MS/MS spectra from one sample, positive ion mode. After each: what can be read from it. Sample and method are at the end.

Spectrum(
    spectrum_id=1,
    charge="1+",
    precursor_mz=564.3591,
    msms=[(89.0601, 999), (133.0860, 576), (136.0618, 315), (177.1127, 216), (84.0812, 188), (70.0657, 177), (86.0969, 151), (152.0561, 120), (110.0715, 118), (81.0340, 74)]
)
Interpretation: Likely dodecaethylene glycol, OCCOCCOCCOCCOCCOCCOCCOCCOCCOCCOCCOCCO (C24H50O13, [M+NH4]+). Class: Organooxygen compounds. Elutes at 135 s.
Assigned peaks: 177.1127 C8H17O4+ from *CCOCCOCCOCCO | 152.0561 C4H10NO5+ | 133.0860 C6H13O3+ from *CCOCCOCCO | 89.0601 C4H9O2+ from *CCOCCO | 81.0340 C5H5O+
Chance of each structure for C24H50O13 [M+NH4]+: dodecaethylene glycol, OCCOCCOCCOCCOCCOCCOCCOCCOCCOCCOCCOCCO, p=86% | other, p=14%

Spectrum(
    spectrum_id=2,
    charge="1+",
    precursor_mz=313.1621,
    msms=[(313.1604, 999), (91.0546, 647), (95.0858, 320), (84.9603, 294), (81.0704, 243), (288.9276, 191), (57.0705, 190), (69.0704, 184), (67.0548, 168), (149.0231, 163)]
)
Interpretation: Low-mass fragments fit 95.0858 C7H11+, 91.0546 C7H7+, 81.0704 C6H9+, 69.0704 C5H9+, 67.0548 C5H7+, 57.0705 C4H9+. Possible markers: 91.0546 (benzyl or tropylium). Formula: undetermined. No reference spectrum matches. Elutes at 138 s.

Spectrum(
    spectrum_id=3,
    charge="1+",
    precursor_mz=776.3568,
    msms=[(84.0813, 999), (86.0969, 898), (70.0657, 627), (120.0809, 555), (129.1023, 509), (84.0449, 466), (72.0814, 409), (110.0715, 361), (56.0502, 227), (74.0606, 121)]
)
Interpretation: Low-mass fragments fit 120.0809 C8H10N+, 110.0715 C5H8N3+, 86.0969 C5H12N+, 84.0813 C5H10N+, 84.0449 C4H6NO+, 74.0606 C3H8NO+, 72.0814 C4H10N+, 70.0657 C4H8N+, 56.0502 C3H6N+. Possible markers: 120.0809 (phenylalanine immonium), 110.0715 (histidine immonium), 84.0813 (lysine or pipecolate immonium). Formula: undetermined. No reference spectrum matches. Elutes at 156 s.

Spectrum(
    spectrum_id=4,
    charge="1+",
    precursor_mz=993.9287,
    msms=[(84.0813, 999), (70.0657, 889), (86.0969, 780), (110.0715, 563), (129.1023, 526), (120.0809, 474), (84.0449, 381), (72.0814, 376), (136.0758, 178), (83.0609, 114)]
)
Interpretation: Low-mass fragments fit 120.0809 C8H10N+, 110.0715 C5H8N3+, 86.0969 C5H12N+, 84.0813 C5H10N+, 84.0449 C4H6NO+, 83.0609 C4H7N2+, 72.0814 C4H10N+, 70.0657 C4H8N+. Possible markers: 120.0809 (phenylalanine immonium), 110.0715 (histidine immonium), 84.0813 (lysine or pipecolate immonium). Formula: undetermined. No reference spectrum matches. Elutes at 157 s.

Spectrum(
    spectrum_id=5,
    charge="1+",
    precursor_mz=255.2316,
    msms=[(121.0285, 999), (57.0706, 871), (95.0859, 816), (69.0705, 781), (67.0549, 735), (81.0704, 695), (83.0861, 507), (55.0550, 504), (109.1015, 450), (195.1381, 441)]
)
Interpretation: Composition C16H31O2+; not identified further. Elutes at 196 s.
Assigned peaks: 109.1015 C8H13+ (C8H18O2 lost) | 95.0859 C7H11+ (C9H20O2 lost) | 83.0861 C6H11+ (C10H20O2 lost) | 81.0704 C6H9+ (C10H22O2 lost) | 69.0705 C5H9+ (C11H22O2 lost) | 67.0549 C5H7+ (C11H24O2 lost) | 57.0706 C4H9+ (C12H22O2 lost) | 55.0550 C4H7+

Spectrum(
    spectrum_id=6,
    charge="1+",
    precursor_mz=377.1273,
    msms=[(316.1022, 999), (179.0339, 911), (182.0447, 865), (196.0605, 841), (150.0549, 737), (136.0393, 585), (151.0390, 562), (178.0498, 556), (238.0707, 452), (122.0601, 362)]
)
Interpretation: Ranked ion formulas (unconfirmed): C17H21N4O4S+, score 0.65. The first would be C17H20N4O4S as [M+H]+. If C17H21N4O4S+: fragments: 196.0605 C9H10NO4+, 182.0447 C8H8NO4+, 179.0339 C9H7O4+, 178.0498 C9H8NO3+, 151.0390 C8H7O3+, 150.0549 C8H8NO2+, 136.0393 C7H6NO2+, 122.0601 C7H8NO+. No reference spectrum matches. Elutes at 199 s.

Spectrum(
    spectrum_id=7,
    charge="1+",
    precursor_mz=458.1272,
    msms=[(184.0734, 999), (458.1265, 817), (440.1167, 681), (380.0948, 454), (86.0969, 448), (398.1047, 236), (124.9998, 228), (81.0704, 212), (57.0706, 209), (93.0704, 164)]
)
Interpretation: Low-mass fragments fit 93.0704 C7H9+, 86.0969 C5H12N+, 81.0704 C6H9+, 57.0706 C4H9+. Formula: undetermined. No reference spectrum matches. Elutes at 199 s.

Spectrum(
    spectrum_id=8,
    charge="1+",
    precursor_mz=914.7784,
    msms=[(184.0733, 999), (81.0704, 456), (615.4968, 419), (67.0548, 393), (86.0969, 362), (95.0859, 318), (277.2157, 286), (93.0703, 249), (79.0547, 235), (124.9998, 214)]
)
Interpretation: Low-mass fragments fit 95.0859 C7H11+, 93.0703 C7H9+, 86.0969 C5H12N+, 81.0704 C6H9+, 79.0547 C6H7+, 67.0548 C5H7+. Formula: undetermined. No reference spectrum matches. Elutes at 222 s.

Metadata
Mass spectrometer: Q Exactive
Method: C8 column, positive mode, Q Exactive
Run type: blank
Dataset: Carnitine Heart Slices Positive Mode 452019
